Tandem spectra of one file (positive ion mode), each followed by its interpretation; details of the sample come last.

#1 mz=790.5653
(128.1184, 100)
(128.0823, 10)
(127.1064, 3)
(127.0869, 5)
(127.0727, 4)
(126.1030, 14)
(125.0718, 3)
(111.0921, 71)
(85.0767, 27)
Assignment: Fragments with one fitting formula: 111.0921 C6H11N2+, 85.0767 C4H9N2+. No formula scored well. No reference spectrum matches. tR 470 s.

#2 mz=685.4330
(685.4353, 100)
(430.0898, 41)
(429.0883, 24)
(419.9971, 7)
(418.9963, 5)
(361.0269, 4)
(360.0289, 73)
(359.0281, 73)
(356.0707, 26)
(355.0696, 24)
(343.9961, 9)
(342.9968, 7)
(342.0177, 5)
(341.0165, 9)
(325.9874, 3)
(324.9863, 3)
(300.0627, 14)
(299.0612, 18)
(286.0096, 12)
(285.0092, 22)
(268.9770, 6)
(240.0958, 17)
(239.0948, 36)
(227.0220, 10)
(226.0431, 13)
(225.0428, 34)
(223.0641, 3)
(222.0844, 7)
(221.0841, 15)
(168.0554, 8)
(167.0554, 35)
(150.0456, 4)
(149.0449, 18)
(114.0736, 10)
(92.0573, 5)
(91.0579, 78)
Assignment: Ion formula C42H63NaO4P+; adduct and structure open. Another ion of the same compound would help confirm this. tR 456 s.

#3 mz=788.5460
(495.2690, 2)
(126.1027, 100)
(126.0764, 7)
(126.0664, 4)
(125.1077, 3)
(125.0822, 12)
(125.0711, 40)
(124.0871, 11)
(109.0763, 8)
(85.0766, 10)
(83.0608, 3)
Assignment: Fragments with one fitting formula: 109.0763 C6H9N2+, 85.0766 C4H9N2+. No formula scored well. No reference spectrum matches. tR 459 s.

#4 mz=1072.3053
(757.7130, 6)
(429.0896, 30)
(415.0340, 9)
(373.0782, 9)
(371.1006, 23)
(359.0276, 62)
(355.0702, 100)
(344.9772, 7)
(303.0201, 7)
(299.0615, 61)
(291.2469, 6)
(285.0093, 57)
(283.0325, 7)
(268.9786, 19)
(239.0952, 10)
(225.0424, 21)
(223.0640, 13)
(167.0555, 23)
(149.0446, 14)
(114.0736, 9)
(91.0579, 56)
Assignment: Reads as siloxane background ion. Confidence 0.95. tR 429 s.

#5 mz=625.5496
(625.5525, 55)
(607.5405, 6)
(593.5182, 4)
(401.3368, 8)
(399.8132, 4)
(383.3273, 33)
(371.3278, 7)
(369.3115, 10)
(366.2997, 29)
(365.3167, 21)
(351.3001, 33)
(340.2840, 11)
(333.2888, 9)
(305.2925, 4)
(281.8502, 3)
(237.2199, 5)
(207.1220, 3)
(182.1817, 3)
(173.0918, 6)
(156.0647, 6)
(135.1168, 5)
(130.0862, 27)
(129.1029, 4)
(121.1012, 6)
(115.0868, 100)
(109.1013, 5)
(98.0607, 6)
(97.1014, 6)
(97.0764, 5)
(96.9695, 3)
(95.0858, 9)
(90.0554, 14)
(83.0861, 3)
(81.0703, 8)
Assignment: Ion C37H73N2O5+, likely [M+H]+ of C37H72N2O5; structure open. Likely class: Carboxylic acids and derivatives. Confidence 0.97. tR 409 s.
Possible structures for C37H72N2O5 [M+H]+ (probability): 14% Ornithine-containing lipid, CC(C)CCCCCCCCCCCC(=O)OC(CCCCCCCCCCCC(C)C)CC(=O)NC(CCCN)C(=O)O; 4% CCCCCCCCCCCCCCCC(=O)OC(CCCCCCCC)CCCCCCC(=O)NC(CCCN)C(=O)O; 82% not listed
Peaks: 81.0703 C6H9+; 90.0554 C3H8NO2+; 95.0858 C7H11+; 97.0764 C5H9N2+; 97.1014 C7H13+; 98.0607 C5H8NO+; 109.1013 C8H13+; 115.0868 C5H11N2O+; 121.1012 C9H13+; 129.1029 C6H13N2O+; 130.0862 C6H12NO2+; 135.1168 C10H15+; 156.0647 C7H10NO3+; 173.0918 C7H13N2O3+; 237.2199 C16H29O+; 333.2888 C21H37N2O+; 340.2840 C20H38NO3+; 351.3001 C21H39N2O2+; 365.3167 C22H41N2O2+; 366.2997 C22H40NO3+; 369.3115 C21H41N2O3+; 371.3278 C21H43N2O3+; 383.3273 C22H43N2O3+; 401.3368 C22H45N2O4+; 607.5405 C37H71N2O4+ loss of H2O; 625.5525 C37H73N2O5+ precursor

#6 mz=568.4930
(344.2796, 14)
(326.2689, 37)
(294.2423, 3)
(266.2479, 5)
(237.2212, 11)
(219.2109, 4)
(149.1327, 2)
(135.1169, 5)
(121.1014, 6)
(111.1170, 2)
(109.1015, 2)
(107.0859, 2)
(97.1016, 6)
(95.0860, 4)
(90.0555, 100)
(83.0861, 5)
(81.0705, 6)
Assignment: Ion C34H66NO5+, likely [M+H]+ of C34H65NO5; structure open. Likely class: Carboxylic acids and derivatives. Confidence 1.00. tR 417 s.
Possible structures for C34H65NO5 [M+H]+ (probability): 8% COC(=O)CNC(=O)CC(CCCCCCCCCCC(C)C)OC(=O)CCCCCCCCCCCC(C)C (in silico); 7% CCCCCCCCCCCCCC(CC(=O)NCC(=O)OC)OC(=O)CCCCCCCCCCCC(C)C (in silico); 85% not listed
Peaks: 81.0705 C6H9+; 83.0861 C6H11+; 90.0555 C3H8NO2+; 95.0860 C7H11+; 97.1016 C7H13+; 121.1014 C9H13+; 135.1169 C10H15+; 237.2212 C16H29O+; 266.2479 C17H32NO+; 326.2689 C19H36NO3+; 344.2796 C19H38NO4+

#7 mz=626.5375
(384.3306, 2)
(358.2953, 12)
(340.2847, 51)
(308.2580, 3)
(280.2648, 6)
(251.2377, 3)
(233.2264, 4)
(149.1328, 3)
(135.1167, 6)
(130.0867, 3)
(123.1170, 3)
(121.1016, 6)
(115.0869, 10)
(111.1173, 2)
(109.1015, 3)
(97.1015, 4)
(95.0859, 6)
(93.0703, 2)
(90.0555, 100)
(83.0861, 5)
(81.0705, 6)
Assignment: Ion C37H72NO6+, likely [M+H]+ of C37H71NO6; structure open. Likely class: Carboxylic acids and derivatives. Confidence 0.88. tR 413 s.
Possible structures for C37H71NO6 [M+H]+ (probability): 22% COC(=O)CNC(=O)CC(CCCCCCCCCCCC(C)C)OC(=O)CC(O)CCCCCCCCCCCC(C)C (in silico); 78% not listed
Peaks: 81.0705 C6H9+; 83.0861 C6H11+; 90.0555 C3H8NO2+; 95.0859 C7H11+; 121.1016 C9H13+; 135.1167 C10H15+; 233.2264 C17H29+; 280.2648 C18H34NO+; 340.2847 C20H38NO3+; 358.2953 C20H40NO4+

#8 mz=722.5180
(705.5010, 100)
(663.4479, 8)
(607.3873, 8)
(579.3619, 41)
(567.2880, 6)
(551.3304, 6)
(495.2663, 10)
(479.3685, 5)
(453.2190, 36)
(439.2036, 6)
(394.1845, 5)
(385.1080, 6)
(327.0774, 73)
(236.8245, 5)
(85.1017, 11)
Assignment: Tentative composition C45H73NO4P+. Confidence 0.51. tR 466 s.
Possible structures for C45H69O4P [M+NH4]+ (probability): 20% tris(4-nonylphenyl) phosphate, CCCCCCCCCc1ccc(OP(=O)(Oc2ccc(CCCCCCCCC)cc2)Oc2ccc(CCCCCCCCC)cc2)cc1; 5% tris(2-nonylphenyl) phosphate, CCCCCCCCCc1ccccc1OP(=O)(Oc1ccccc1CCCCCCCCC)Oc1ccccc1CCCCCCCCC; 3% (3-nonylphenyl) bis(4-nonylphenyl) phosphate, CCCCCCCCCc1ccc(OP(=O)(Oc2ccc(CCCCCCCCC)cc2)Oc2cccc(CCCCCCCCC)c2)cc1; 3% CC(C)CCCCCCc1ccc(OP(=O)(Oc2ccc(CCCCCCC(C)C)cc2)Oc2ccc(CCCCCCC(C)C)cc2)cc1 (in silico); 69% not listed
Peaks: 85.1017 C6H13+; 327.0774 C18H16O4P+; 439.2036 C26H32O4P+; 453.2190 C27H34O4P+; 495.2663 C30H40O4P+; 551.3304 C34H48O4P+; 579.3619 C36H52O4P+; 607.3873 C38H56O4P+; 705.5010 C45H70O4P+ loss of NH3

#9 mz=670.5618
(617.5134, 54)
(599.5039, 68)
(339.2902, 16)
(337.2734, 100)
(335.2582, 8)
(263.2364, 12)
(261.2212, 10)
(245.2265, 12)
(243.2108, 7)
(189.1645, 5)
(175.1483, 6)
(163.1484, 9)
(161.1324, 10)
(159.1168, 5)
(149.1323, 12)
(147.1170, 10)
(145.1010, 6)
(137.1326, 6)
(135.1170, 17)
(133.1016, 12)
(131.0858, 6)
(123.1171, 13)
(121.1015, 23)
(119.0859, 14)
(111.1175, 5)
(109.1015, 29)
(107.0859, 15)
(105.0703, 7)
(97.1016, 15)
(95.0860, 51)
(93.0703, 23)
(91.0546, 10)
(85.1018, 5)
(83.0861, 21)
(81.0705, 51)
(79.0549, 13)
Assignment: Ion C39H76NO7+, likely [M+NH4]+ of C39H72O7; structure open. Confidence 0.96. tR 424 s.
Peaks: 79.0549 C6H7+; 81.0705 C6H9+; 83.0861 C6H11+; 85.1018 C6H13+; 91.0546 C7H7+; 93.0703 C7H9+; 95.0860 C7H11+; 97.1016 C7H13+; 105.0703 C8H9+; 107.0859 C8H11+; 109.1015 C8H13+; 111.1175 C8H15+; 119.0859 C9H11+; 121.1015 C9H13+; 123.1171 C9H15+; 131.0858 C10H11+; 133.1016 C10H13+; 135.1170 C10H15+; 137.1326 C10H17+; 145.1010 C11H13+; 147.1170 C11H15+; 149.1323 C11H17+; 159.1168 C12H15+; 161.1324 C12H17+; 163.1484 C12H19+; 175.1483 C13H19+; 189.1645 C14H21+; 243.2108 C18H27+; 245.2265 C18H29+; 261.2212 C18H29O+; 263.2364 C18H31O+; 335.2582 C21H35O3+; 337.2734 C21H37O3+; 339.2902 C21H39O3+; 599.5039 C39H67O4+ loss of H9NO3; 617.5134 C39H69O5+ loss of 2 H2O + NH3

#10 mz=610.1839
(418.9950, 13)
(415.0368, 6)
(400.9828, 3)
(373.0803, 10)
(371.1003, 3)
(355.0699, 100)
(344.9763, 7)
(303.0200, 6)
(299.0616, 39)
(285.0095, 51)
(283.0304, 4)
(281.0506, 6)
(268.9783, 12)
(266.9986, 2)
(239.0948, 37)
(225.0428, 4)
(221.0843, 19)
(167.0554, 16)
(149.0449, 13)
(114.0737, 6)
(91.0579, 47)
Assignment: Reads as siloxane background ion. Confidence 0.95. tR 406 s.

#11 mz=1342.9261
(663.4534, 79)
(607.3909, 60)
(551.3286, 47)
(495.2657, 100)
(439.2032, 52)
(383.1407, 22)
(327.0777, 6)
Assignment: Ion formula C84H130NO8P2+; adduct and structure open. Another ion of the same compound would help confirm this. Much of the strong signal is not assigned to this ion. tR 474 s.

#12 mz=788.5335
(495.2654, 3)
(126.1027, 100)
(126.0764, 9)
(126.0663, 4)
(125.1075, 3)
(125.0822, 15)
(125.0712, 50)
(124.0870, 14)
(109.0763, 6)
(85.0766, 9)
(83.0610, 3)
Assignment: Fragments with one fitting formula: 109.0763 C6H9N2+, 85.0766 C4H9N2+. No formula scored well. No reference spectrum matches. tR 460 s.

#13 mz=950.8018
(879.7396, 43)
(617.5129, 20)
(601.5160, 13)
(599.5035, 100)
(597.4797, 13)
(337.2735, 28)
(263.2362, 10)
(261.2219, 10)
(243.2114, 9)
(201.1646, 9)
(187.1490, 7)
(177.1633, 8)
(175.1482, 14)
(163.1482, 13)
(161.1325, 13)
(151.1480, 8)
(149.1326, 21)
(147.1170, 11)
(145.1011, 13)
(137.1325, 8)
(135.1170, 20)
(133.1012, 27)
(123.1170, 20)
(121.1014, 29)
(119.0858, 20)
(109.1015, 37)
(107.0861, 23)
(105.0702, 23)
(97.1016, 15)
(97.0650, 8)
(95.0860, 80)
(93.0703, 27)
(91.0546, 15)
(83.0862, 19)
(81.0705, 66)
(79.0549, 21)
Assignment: Tentative composition C57H108NO9+. Confidence 0.75. tR 411 s.
Peaks: 79.0549 C6H7+; 81.0705 C6H9+; 83.0862 C6H11+; 91.0546 C7H7+; 93.0703 C7H9+; 95.0860 C7H11+; 97.0650 C6H9O+; 97.1016 C7H13+; 105.0702 C8H9+; 107.0861 C8H11+; 109.1015 C8H13+; 119.0858 C9H11+; 121.1014 C9H13+; 123.1170 C9H15+; 133.1012 C10H13+; 135.1170 C10H15+; 137.1325 C10H17+; 145.1011 C11H13+; 147.1170 C11H15+; 149.1326 C11H17+; 151.1480 C11H19+; 161.1325 C12H17+; 163.1482 C12H19+; 175.1482 C13H19+; 177.1633 C13H21+; 187.1490 C14H19+; 201.1646 C15H21+; 243.2114 C18H27+; 261.2219 C18H29O+; 263.2362 C18H31O+; 337.2735 C21H37O3+; 601.5160 C39H69O4+; 617.5129 C39H69O5+; 879.7396 C57H99O6+ loss of H9NO3

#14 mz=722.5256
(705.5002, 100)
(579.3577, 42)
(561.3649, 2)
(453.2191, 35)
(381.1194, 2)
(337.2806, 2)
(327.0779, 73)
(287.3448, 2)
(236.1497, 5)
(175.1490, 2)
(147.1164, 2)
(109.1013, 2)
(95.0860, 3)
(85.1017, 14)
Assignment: Tentative composition C45H73NO4P+. Confidence 0.51. tR 410 s.
Possible structures for C45H69O4P [M+NH4]+ (probability): 20% tris(4-nonylphenyl) phosphate, CCCCCCCCCc1ccc(OP(=O)(Oc2ccc(CCCCCCCCC)cc2)Oc2ccc(CCCCCCCCC)cc2)cc1; 5% tris(2-nonylphenyl) phosphate, CCCCCCCCCc1ccccc1OP(=O)(Oc1ccccc1CCCCCCCCC)Oc1ccccc1CCCCCCCCC; 3% (3-nonylphenyl) bis(4-nonylphenyl) phosphate, CCCCCCCCCc1ccc(OP(=O)(Oc2ccc(CCCCCCCCC)cc2)Oc2cccc(CCCCCCCCC)c2)cc1; 3% CC(C)CCCCCCc1ccc(OP(=O)(Oc2ccc(CCCCCCC(C)C)cc2)Oc2ccc(CCCCCCC(C)C)cc2)cc1 (in silico); 69% not listed
Peaks: 85.1017 C6H13+; 327.0779 C18H16O4P+; 453.2191 C27H34O4P+; 579.3577 C36H52O4P+; 705.5002 C45H70O4P+ loss of NH3

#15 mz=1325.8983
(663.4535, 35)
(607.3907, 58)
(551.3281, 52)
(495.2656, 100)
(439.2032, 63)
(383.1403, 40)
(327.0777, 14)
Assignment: Likely Tris(2,4-di-tert-butylphenyl)phosphate, CC(C)(C)c1ccc(OP(=O)(Oc2ccc(C(C)(C)C)cc2C(C)(C)C)Oc2ccc(C(C)(C)C)cc2C(C)(C)C)c(C(C)(C)C)c1 (C42H63O4P, [2M+H]+). Another ion of the same compound would help confirm this. Confidence 0.74. tR 455 s.

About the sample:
Acquired on: Q Exactive
Preparation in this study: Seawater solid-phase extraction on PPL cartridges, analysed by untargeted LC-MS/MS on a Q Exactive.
Study design: Coastal seawater samples from Algoa Bay, South Africa, collected in 2019, were extracted and profiled by untargeted LC-MS/MS to characterise dissolved organic matter. Runs include DOM samples, Green and Salty sample groups, blanks and pooled QCs.
Run details: method: after instrument restart; run type: pooled QC
Study: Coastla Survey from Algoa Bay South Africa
